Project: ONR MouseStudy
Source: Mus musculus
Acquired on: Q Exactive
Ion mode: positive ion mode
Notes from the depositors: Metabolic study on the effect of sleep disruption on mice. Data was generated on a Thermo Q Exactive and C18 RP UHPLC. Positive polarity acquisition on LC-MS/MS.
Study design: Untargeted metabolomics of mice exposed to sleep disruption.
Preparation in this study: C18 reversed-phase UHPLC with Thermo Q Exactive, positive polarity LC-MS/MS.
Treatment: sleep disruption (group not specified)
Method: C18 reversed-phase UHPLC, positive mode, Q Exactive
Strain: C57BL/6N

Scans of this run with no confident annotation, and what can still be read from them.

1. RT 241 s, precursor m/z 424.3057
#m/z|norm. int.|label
81.070|149|C6H9+
95.086|233|C7H11+
107.085|165|C8H11+
109.101|131|C8H13+
119.086|184|C9H11+
121.101|149|
133.101|128|
145.101|156|C11H13+
159.117|147|C12H15+
173.133|132|C13H17+
245.154|133|
271.169|145|
335.237|398|C24H31O+ loss of H11NO4
353.248|1000|C24H33O2+ loss of H9NO3
354.251|265|
371.258|678|C24H35O3+ loss of 2 H2O + NH3
372.262|188|
389.269|270|C24H37O4+ loss of H2O + NH3
Assignment: Likely CC(CCC(=O)O)C1CCC2C3C(=O)C(O)C4CC(O)CCC4(C)C3CCC12C or a close isomer (C24H38O5, [M+NH4]+). Likely class: Steroids and steroid derivatives.
Candidates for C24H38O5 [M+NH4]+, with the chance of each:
0.14 CC(CCC(=O)O)C1CCC2C3C(=O)C(O)C4CC(O)CCC4(C)C3CCC12C
0.86 other

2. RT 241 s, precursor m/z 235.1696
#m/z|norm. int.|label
105.070|11|
119.085|15|
121.101|24|
133.101|19|
147.117|22|
175.112|10|
217.159|1000|C15H21O+ loss of H2O
218.162|185|
235.169|280|precursor
Assignment: [M+H]+ of C15H22O2; a weak lead is Valerenic acid, CC(=CC1CCC(C)C2CCC(C)=C12)C(=O)O or something close to it.
Candidates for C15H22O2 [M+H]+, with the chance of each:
0.44 Valerenic acid, CC(=CC1CCC(C)C2CCC(C)=C12)C(=O)O
0.56 other

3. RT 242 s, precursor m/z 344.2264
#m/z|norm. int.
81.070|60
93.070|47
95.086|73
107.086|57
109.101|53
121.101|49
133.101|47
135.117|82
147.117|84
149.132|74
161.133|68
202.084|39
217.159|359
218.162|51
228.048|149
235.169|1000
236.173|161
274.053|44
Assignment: Low-mass fragments fit 149.132 C11H17+, 135.117 C10H15+, 109.101 C8H13+, 107.086 C8H11+, 95.086 C7H11+, 81.070 C6H9+. Formula candidates: C18H34NO3S+ 0.18. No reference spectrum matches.

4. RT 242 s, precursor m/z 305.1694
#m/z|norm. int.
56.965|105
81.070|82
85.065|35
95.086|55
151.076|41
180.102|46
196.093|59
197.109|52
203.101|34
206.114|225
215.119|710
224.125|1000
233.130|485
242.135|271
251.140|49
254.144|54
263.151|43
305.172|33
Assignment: Low-mass fragments fit 95.086 C7H11+, 81.070 C6H9+. Formula: undetermined. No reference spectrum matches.

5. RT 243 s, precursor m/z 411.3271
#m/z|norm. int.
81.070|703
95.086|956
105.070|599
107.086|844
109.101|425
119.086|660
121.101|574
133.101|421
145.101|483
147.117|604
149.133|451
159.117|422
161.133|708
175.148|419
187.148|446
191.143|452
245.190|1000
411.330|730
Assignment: Low-mass fragments fit 161.133 C12H17+, 159.117 C12H15+, 149.133 C11H17+, 147.117 C11H15+, 145.101 C11H13+, 119.086 C9H11+, 109.101 C8H13+, 107.086 C8H11+, 105.070 C8H9+, 95.086 C7H11+, 81.070 C6H9+. Formula: undetermined. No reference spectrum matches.

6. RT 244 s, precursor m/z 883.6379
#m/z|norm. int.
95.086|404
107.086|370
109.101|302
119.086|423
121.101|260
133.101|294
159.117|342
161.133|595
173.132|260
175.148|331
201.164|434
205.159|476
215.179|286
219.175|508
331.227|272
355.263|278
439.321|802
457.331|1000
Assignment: Low-mass fragments fit 173.132 C13H17+, 161.133 C12H17+, 159.117 C12H15+, 119.086 C9H11+, 109.101 C8H13+, 107.086 C8H11+, 95.086 C7H11+. Formula: undetermined. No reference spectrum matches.

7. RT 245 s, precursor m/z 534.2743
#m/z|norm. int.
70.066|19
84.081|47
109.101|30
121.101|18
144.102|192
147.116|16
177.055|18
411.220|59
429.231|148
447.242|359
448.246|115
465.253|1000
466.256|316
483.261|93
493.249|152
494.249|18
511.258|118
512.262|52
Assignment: Formula candidates: C25H44NO9S+ 0.18. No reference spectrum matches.

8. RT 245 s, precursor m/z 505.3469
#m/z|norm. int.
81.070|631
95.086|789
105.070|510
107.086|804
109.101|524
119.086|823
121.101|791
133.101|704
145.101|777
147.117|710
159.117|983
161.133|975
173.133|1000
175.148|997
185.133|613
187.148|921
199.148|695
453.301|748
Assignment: Low-mass fragments fit 173.133 C13H17+, 161.133 C12H17+, 159.117 C12H15+, 147.117 C11H15+, 145.101 C11H13+, 119.086 C9H11+, 109.101 C8H13+, 107.086 C8H11+, 105.070 C8H9+, 95.086 C7H11+, 81.070 C6H9+. Formula candidates: C37H45O+ 0.10; C25H49N2O8+ 0.09. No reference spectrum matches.

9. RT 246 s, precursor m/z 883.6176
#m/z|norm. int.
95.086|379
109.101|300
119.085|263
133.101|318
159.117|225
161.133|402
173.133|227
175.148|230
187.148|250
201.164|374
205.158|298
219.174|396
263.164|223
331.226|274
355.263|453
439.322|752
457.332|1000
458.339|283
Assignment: Low-mass fragments fit 173.133 C13H17+, 161.133 C12H17+, 159.117 C12H15+, 119.085 C9H11+, 109.101 C8H13+, 95.086 C7H11+. Formula: undetermined. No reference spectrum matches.

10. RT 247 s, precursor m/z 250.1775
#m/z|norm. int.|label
57.070|17|C4H9+
59.050|44|C3H7O+
67.055|12|C5H7+
69.070|16|C5H9+
79.054|11|C6H7+
81.070|20|C6H9+
95.086|32|C7H11+
107.086|15|C8H11+
109.101|12|C8H13+
119.085|14|C9H11+
121.101|14|
124.087|16|
133.101|13|
135.117|13|C10H15+
205.122|10|
232.170|47|
233.154|13|
250.177|1000|precursor
Assignment: Ion formula C13H25NNaO2+; adduct and structure open. This ion alone may not settle the call.

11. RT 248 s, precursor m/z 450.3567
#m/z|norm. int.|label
81.070|371|C6H9+
95.086|312|C7H11+
105.070|174|C8H9+
107.085|286|C8H11+
109.101|224|C8H13+
119.086|309|C9H11+
121.101|277|
123.117|162|C9H15+
133.101|213|
145.102|273|C11H13+
147.117|305|C11H15+
159.117|347|C12H15+
161.133|186|C12H17+
289.216|359|C19H29O2+
397.311|1000|C27H41O2+ loss of 2 H2O + NH3
398.314|324|
415.321|968|C27H43O3+ loss of H2O + NH3
416.322|299|
Assignment: Ion C27H48NO4+, likely [M+NH4]+ of C27H44O4; structure open. Likely class: Steroids and steroid derivatives.
Candidates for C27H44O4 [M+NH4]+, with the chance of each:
0.17 3beta,7alpha-Dihydroxy-5-cholestenoate, CC(CCCC(C)C1CCC2C3C(O)C=C4CC(O)CCC4(C)C3CCC12C)C(=O)O
0.03 CC(CCCC(C)C1CCC2C3=CCC4CC(O)CCC4(C)C3CC(O)C21C)C(=O)O (in silico)
0.80 other

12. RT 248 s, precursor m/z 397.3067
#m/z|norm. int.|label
70.066|763|C4H8N+
81.070|321|C6H9+
87.092|321|C4H11N2+
93.070|339|C7H9+
95.086|433|C7H11+
107.085|339|C8H11+
109.101|398|C8H13+
119.086|272|C9H11+
121.101|270|
133.101|262|
135.117|328|C10H15+
159.117|729|C12H15+
161.133|387|C12H17+
221.080|517|
239.092|695|
361.286|367|C22H37N2O2+ loss of 2 H2O
379.296|621|C22H39N2O3+ loss of H2O
397.307|1000|precursor
Assignment: Ion formula probably C22H41N2O4+.

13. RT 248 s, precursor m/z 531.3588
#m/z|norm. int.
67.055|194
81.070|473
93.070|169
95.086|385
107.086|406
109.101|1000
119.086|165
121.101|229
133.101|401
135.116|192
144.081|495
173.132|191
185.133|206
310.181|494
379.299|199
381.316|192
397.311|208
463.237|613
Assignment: Low-mass fragments fit 173.132 C13H17+, 144.081 C10H10N+, 135.116 C10H15+, 119.086 C9H11+, 109.101 C8H13+, 107.086 C8H11+, 95.086 C7H11+, 93.070 C7H9+, 81.070 C6H9+, 67.055 C5H7+. Formula: undetermined. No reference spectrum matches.

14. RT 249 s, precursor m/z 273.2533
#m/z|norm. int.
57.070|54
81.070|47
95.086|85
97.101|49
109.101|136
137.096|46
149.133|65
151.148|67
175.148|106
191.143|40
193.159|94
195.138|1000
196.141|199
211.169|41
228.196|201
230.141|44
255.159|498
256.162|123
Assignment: Precursor loses C2H7N to 228.196. Low-mass fragments fit 95.086 C7H11+, 57.070 C4H9+. Formula: undetermined. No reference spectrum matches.

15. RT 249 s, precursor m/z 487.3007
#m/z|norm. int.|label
81.070|427|C6H9+
95.086|548|C7H11+
107.085|545|C8H11+
119.086|743|C9H11+
121.101|522|
133.101|509|
145.101|568|C11H13+
147.117|544|C11H15+
159.117|847|C12H15+
161.132|971|C12H17+
171.117|431|C13H15+
173.133|729|C13H17+
175.148|580|C13H19+
185.133|481|C14H17+
187.148|1000|C14H19+
199.148|754|C15H19+
201.164|384|C15H21+
245.154|386|C16H21O2+
Assignment: Ion formula probably C27H44NaO6+. This ion alone may not settle the call.

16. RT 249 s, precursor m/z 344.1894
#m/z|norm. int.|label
57.070|155|C4H9+
71.086|197|C5H11+
77.006|168|C2H5OS+
81.070|321|C6H9+
85.101|148|C6H13+
88.039|191|C3H6NO2+
94.032|169|C2H8NOS+
95.086|299|C7H11+
139.021|137|C7H7OS+
155.143|412|C10H19O+
222.185|1000|C14H24NO+
223.169|327|C14H23O2+
223.189|129|
239.146|893|C14H23OS+
240.150|153|
240.196|259|C14H26NO2+
280.173|168|C16H26NOS+ loss of CH2O2 + H2O
344.189|717|precursor
Assignment: Ion C17H30NO4S+, likely [M+H]+ of C17H29NO4S; structure open. Likely class: Carboxylic acids and derivatives.

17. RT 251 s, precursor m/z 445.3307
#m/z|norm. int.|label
81.070|279|C6H9+
95.086|328|C7H11+
97.065|820|C6H9O+
107.086|348|C8H11+
119.086|294|C9H11+
121.101|265|
133.101|263|
145.101|245|C11H13+
147.117|264|C11H15+
159.117|511|C12H15+
161.133|436|C12H17+
173.132|392|C13H17+
199.148|381|C15H19+
369.279|412|C25H37O2+ loss of C3H8O2
427.246|1000|
427.320|590|C28H43O3+ loss of H2O
428.249|320|
428.322|241|
Assignment: Ion C28H45O4+, likely [M+H]+ of C28H44O4; structure open.

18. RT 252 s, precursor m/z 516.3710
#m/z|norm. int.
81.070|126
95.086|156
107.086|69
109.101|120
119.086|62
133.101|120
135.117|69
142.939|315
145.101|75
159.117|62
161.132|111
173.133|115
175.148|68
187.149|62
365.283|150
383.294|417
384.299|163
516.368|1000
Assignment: Low-mass fragments fit 173.133 C13H17+, 161.132 C12H17+, 159.117 C12H15+, 145.101 C11H13+, 135.117 C10H15+, 119.086 C9H11+, 109.101 C8H13+, 107.086 C8H11+, 95.086 C7H11+, 81.070 C6H9+. Formula: undetermined. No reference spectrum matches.

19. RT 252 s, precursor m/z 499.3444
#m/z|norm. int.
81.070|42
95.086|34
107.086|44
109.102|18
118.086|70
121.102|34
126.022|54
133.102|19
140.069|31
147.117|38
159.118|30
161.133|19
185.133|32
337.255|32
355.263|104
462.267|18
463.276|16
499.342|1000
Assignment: Low-mass fragments fit 161.133 C12H17+, 159.118 C12H15+, 147.117 C11H15+, 118.086 C5H12NO2+, 109.102 C8H13+, 107.086 C8H11+, 95.086 C7H11+, 81.070 C6H9+. Formula: undetermined. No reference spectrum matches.

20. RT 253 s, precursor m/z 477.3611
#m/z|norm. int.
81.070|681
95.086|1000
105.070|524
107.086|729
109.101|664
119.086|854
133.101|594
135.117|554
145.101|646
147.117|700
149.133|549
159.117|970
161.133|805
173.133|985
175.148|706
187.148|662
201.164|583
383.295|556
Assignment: Low-mass fragments fit 173.133 C13H17+, 161.133 C12H17+, 159.117 C12H15+, 149.133 C11H17+, 147.117 C11H15+, 145.101 C11H13+, 135.117 C10H15+, 119.086 C9H11+, 109.101 C8H13+, 107.086 C8H11+, 105.070 C8H9+, 95.086 C7H11+, 81.070 C6H9+. Formula: undetermined. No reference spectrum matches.

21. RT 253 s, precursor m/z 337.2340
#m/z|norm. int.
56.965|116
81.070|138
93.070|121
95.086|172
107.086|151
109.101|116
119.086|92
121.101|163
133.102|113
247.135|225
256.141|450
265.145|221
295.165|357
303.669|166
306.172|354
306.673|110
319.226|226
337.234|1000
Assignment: Ion formula C18H34NaO4+; adduct and structure open. This scan alone may not settle the call.

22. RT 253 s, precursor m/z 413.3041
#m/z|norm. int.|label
81.070|264|C6H9+
95.086|372|C7H11+
97.101|373|C7H13+
107.086|342|C8H11+
109.101|395|C8H13+
118.086|1000|
119.086|309|C9H11+
121.101|287|
133.101|404|
145.101|254|C11H13+
147.117|264|C11H15+
159.117|446|C12H15+
161.133|285|C12H17+
229.159|359|C16H21O+
303.231|342|C20H31O2+
395.294|747|C27H39O2+ loss of H2O
396.298|285|
413.305|960|precursor
Assignment: Ion formula C27H41O3+; adduct and structure open.
Candidates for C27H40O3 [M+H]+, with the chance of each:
0.10 Calcipotriol, C=C1C(=CC=C2CCCC3(C)C2CCC3C(C)C=CC(O)C2CC2)CC(O)CC1O
0.90 other

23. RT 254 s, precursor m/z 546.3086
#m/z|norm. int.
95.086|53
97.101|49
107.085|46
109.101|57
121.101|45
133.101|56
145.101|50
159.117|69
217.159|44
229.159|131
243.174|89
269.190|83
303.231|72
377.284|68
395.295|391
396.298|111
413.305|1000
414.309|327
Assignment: Ion formula probably C27H48NO8S+.

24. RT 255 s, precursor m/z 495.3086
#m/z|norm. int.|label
81.070|39|C6H9+
95.086|63|C7H11+
107.085|33|C8H11+
109.101|132|C8H13+
121.101|30|
127.112|66|C8H15O+
145.101|36|C11H13+
147.117|31|C11H15+
159.117|63|C12H15+
253.195|41|C19H25+
269.190|36|C19H25O+
271.205|124|C19H27O+
379.300|38|C27H39O+
397.311|29|C27H41O2+ loss of C2H3NaO3
425.304|29|
437.305|35|
455.315|43|
495.308|1000|precursor
Assignment: Ion formula probably C29H44NaO5+.

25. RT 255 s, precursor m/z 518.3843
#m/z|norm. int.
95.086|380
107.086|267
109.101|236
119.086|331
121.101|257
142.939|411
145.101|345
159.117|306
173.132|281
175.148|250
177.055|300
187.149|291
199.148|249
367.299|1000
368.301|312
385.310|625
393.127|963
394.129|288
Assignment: Low-mass fragments fit 173.132 C13H17+, 159.117 C12H15+, 145.101 C11H13+, 119.086 C9H11+, 109.101 C8H13+, 107.086 C8H11+, 95.086 C7H11+. Formula: undetermined. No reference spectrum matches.
